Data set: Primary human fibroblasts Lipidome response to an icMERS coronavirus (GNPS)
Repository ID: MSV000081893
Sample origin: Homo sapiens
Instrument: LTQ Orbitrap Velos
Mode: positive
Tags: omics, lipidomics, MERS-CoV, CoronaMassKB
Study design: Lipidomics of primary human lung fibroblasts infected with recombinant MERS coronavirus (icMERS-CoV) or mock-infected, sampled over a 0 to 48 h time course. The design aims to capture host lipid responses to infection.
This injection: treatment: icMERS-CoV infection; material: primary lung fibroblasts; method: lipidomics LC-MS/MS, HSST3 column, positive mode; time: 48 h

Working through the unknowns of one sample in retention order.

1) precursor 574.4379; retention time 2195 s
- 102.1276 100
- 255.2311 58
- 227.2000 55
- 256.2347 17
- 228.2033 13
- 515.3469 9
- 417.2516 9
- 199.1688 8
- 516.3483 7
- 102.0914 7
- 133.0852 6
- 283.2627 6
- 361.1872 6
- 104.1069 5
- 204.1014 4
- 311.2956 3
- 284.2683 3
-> By mass alone: 102.1276 C6H16N+, 102.0914 C5H12NO+.

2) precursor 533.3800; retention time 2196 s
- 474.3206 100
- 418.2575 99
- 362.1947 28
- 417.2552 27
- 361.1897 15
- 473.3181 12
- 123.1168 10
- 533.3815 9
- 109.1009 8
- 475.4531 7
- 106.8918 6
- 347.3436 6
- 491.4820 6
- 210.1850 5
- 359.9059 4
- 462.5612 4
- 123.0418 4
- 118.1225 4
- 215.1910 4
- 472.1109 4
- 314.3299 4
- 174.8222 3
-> By mass alone: 123.1168 C9H15+, 109.1009 C8H13+.

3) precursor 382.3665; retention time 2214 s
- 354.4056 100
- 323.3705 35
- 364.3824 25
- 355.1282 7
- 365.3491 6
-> Ion formula probably C24H48NO2+. Some main peaks are unassigned, so the spectrum may be mixed.

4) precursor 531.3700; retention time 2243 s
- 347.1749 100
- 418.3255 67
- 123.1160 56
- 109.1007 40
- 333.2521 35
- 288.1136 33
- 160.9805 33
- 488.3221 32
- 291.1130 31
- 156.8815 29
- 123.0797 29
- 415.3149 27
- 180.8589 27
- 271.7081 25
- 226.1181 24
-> By mass alone: 123.1160 C9H15+, 109.1007 C8H13+.

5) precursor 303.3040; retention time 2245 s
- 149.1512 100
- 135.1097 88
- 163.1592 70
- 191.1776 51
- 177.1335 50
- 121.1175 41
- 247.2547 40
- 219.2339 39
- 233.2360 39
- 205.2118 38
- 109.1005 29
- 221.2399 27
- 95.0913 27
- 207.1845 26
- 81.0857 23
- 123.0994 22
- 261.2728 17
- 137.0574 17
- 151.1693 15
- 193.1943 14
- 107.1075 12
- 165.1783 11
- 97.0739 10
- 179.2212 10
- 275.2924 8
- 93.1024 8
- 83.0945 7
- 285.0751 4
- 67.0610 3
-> Composition C22H39+; not identified further. This scan alone may not settle the call. Some main peaks are unassigned, so the spectrum may be mixed.

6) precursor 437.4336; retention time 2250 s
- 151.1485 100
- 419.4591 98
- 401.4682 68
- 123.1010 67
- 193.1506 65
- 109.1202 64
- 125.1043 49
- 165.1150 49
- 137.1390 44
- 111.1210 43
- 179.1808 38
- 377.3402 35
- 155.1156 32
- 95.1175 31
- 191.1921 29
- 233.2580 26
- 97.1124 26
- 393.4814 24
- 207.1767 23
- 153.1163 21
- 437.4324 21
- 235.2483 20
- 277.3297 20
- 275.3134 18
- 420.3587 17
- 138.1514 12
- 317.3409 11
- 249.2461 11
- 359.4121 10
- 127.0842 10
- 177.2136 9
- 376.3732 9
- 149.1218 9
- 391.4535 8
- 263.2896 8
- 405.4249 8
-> Composition C29H57O2+; not identified further. This scan alone may not settle the call. Some main peaks are unassigned, so the spectrum may be mixed.

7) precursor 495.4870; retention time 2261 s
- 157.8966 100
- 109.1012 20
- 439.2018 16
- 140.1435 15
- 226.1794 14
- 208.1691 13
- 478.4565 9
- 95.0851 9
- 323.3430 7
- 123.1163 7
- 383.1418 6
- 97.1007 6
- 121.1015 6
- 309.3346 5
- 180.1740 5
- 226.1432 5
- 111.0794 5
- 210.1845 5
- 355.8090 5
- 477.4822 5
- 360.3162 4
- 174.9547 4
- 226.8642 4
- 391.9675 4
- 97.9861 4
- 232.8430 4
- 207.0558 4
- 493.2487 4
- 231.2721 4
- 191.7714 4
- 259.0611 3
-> Ion formula probably C31H63N2O2+. This scan alone may not settle the call.

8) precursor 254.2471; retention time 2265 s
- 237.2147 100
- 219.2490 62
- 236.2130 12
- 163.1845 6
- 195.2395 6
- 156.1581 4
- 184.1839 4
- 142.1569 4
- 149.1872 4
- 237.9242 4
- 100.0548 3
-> Composition C16H32NO+; not identified further. This scan alone may not settle the call. Some main peaks are unassigned, so the spectrum may be mixed.
